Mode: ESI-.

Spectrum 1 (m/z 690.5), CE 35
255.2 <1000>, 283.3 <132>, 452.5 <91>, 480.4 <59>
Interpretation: Tentatively the lipid PE 32:0 (C37H74NO8P, [M-H]-). RT = 75.8 min

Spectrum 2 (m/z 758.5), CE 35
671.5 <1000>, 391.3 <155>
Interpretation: Ion formula probably C40H73NO10P-. A better scan would help confirm this. RT = 75.9 min

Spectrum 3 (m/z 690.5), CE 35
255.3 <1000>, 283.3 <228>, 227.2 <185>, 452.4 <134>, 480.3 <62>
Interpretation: Ion formula probably C37H73NO8P-. RT = 75.9 min

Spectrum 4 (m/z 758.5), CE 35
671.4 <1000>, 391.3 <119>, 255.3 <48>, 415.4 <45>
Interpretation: C40H73NO10P-; most likely C39H72NO8P as [M+HCOO]-. No structure assigned. RT = 76.0 min

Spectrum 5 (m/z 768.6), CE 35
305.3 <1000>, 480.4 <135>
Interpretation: C43H79NO8P-; most likely C43H80NO8P as [M-H]-. No structure assigned. RT = 76.1 min

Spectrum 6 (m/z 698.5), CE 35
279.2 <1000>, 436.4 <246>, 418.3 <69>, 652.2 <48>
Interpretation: Tentatively the lipid PE O-34:3 (C39H74NO7P, [M-H]-). RT = 76.1 min

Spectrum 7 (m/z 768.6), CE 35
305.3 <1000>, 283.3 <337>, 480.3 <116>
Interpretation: Ion formula probably C43H79NO8P-. A better scan would help confirm this. RT = 76.1 min

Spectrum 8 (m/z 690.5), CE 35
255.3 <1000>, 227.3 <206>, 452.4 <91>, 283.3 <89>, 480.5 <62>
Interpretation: Ion formula probably C37H73NO8P-. Likely class: Glycerophospholipids. A better scan would help confirm this. RT = 76.3 min

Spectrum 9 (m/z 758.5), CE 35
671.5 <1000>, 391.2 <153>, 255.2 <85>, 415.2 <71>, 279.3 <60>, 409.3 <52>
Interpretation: Ion formula probably C38H74NNaO10P-. Another ion of the same compound would help confirm this. RT = 76.3 min

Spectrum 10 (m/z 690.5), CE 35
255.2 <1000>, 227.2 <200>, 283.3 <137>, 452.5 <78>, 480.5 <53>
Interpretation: The ion is C37H73NO8P-. RT = 76.4 min

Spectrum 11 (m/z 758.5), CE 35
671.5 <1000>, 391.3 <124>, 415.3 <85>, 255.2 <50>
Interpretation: Ion formula probably C38H74NNaO10P-. Another ion of the same compound would help confirm this. RT = 76.4 min

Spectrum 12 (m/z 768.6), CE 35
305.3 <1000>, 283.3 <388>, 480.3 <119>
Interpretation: Ion formula probably C43H79NO8P-. RT = 76.6 min

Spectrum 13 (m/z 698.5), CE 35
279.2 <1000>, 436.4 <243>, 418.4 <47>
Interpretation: Tentatively the lipid PE O-34:3 (C39H74NO7P, [M-H]-). RT = 76.6 min

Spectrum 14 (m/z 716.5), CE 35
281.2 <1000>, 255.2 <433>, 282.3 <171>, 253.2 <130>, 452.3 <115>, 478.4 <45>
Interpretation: Ion formula probably C39H75NO8P-. RT = 76.7 min

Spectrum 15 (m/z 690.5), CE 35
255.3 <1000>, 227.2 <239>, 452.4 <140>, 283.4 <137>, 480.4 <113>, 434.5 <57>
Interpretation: Ion formula probably C37H73NO8P-. RT = 76.7 min

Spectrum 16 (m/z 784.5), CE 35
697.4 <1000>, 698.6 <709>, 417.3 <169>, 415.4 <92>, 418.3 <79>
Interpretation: Tentatively the lipid PS 36:3 (C42H76NO10P, [M-H]-). A better scan would help confirm this. RT = 76.8 min

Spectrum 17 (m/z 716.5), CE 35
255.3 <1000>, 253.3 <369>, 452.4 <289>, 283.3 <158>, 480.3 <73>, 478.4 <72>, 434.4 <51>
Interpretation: Likely the lipid PE 34:1 (C39H76NO8P, [M-H]-). A better scan would help confirm this. RT = 76.9 min

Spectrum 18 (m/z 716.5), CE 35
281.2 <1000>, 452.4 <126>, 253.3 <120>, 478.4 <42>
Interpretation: Likely the lipid PE 34:1 (C39H76NO8P, [M-H]-). RT = 76.9 min

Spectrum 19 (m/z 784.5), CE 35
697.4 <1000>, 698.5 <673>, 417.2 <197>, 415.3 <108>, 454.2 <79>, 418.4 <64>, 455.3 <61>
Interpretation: Tentatively the lipid PS 36:3 (C42H76NO10P, [M-H]-). A better scan would help confirm this. RT = 76.9 min

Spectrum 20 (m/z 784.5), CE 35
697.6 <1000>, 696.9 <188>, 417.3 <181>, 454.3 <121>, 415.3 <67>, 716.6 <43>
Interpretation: Ion formula probably C40H76NNaO10P-. Another ion of the same compound would help confirm this. RT = 77.0 min

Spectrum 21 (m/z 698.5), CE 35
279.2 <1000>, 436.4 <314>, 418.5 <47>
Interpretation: Ion formula probably C39H73NO7P-. Another ion of the same compound would help confirm this. RT = 77.0 min

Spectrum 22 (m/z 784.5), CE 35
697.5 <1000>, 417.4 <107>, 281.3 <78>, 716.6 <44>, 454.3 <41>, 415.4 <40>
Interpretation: Ion formula probably C42H75NO10P-. RT = 77.0 min

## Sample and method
Listed for the study as a whole: food metagenome, blank sample
Mass spectrometer: LTQ-FT (Thermo Fisher Scientific)
This injection: food: Cheeses (processed); organism: food metagenome
Study: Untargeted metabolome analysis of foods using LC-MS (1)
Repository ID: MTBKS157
